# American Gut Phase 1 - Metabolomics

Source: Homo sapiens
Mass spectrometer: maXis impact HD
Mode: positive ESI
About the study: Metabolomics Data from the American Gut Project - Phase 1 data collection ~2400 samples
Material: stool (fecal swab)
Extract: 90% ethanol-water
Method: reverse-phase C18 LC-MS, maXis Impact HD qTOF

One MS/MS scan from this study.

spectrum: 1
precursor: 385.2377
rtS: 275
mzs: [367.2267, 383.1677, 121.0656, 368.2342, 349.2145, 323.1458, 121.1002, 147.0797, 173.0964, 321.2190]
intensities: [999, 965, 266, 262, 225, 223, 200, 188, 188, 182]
annotation: ["C24H31O3+ (loss of H2O)", null, "C8H9O+", "C24H32O3+•", null, null, null, "C10H11O+", "C12H13O+", null]
Assignment: Composition C24H33O4+; not identified further. This scan alone may not settle the call.
Structure candidates, most likely first: 6% Dehydrocholic acid, CC(CCC(=O)O)C1CCC2C3C(=O)CC4CC(=O)CCC4(C)C3CC(=O)C12C as [M+H-H2O]+ | 4% Lucidone A, CC(=O)C1CC(=O)C2(C)C3=C(C(=O)CC12C)C1(C)CCC(O)C(C)(C)C1CC3O as [M+H-H2O]+ | 3% antheliolide B, CC1=CCCC2(CO2)C2C(CC1)C13CCC4C1C(=C(C)OC4(C)C)C(=O)OC23 as [M+H]+ | 87% none of these
